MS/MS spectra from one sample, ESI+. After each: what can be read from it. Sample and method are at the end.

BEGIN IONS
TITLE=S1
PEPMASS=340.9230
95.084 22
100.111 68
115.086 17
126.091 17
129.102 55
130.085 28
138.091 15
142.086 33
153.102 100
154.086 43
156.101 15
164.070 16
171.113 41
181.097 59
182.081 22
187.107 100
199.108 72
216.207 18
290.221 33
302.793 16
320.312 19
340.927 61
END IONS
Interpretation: Low-mass fragments fit 115.086 C5H11N2O+, 100.111 C6H14N+. Observed at 6.0 min.

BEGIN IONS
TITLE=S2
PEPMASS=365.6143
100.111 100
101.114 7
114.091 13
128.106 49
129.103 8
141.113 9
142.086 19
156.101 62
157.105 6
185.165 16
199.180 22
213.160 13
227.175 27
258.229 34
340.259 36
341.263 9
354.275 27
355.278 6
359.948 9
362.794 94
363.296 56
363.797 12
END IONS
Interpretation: Low-mass fragments fit 100.111 C6H14N+. Observed at 5.9 min.

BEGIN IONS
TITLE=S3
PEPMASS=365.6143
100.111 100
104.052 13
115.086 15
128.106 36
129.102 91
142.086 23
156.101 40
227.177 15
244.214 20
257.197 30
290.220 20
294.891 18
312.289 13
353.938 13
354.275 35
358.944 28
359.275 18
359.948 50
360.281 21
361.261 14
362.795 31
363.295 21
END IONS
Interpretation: Low-mass fragments fit 115.086 C5H11N2O+, 100.111 C6H14N+. Observed at 5.8 min.

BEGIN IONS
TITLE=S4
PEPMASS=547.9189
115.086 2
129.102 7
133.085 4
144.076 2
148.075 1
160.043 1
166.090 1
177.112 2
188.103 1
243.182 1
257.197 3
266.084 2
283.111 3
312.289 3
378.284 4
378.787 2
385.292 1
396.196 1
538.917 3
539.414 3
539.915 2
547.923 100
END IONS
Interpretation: Low-mass fragments fit 115.086 C5H11N2O+. Observed at 6.0 min.

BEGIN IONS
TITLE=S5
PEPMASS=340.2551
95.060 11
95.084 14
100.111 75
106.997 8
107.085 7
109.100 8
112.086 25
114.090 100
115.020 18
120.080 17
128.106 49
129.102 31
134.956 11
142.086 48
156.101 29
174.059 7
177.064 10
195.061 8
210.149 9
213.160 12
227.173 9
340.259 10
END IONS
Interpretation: Candidate ion formulas, none certain: C18H34N3O3+ 0.09. Low-mass fragments fit 100.111 C6H14N+. Observed at 5.5 min.

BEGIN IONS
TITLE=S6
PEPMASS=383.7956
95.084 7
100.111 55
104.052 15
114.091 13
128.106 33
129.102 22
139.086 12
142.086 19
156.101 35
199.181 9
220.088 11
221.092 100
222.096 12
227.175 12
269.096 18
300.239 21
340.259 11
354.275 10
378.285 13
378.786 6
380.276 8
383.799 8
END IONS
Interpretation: Low-mass fragments fit 100.111 C6H14N+. Observed at 6.2 min.

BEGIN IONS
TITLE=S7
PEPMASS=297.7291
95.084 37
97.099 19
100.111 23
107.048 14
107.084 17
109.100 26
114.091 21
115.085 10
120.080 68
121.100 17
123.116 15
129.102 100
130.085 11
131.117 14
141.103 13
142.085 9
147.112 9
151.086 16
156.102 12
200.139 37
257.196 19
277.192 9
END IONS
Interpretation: Low-mass fragments fit 97.099 C7H13+. Observed at 5.7 min.

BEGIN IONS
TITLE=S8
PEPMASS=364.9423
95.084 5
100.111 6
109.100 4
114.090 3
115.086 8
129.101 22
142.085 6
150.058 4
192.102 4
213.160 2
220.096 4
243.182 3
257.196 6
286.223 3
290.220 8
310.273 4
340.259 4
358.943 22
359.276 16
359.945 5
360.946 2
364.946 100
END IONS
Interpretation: Low-mass fragments fit 115.086 C5H11N2O+, 100.111 C6H14N+. Observed at 5.7 min.

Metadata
Organism: Photorhabdus or Xenorhabdus
Mass spectrometer: impact
Preparation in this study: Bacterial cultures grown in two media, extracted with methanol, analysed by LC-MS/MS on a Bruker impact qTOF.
Extract: methanol
Method: Bruker impact qTOF LC-MS/MS
Material: bacterial culture extract
Data set: PhotoXeno Thai screen
Tags: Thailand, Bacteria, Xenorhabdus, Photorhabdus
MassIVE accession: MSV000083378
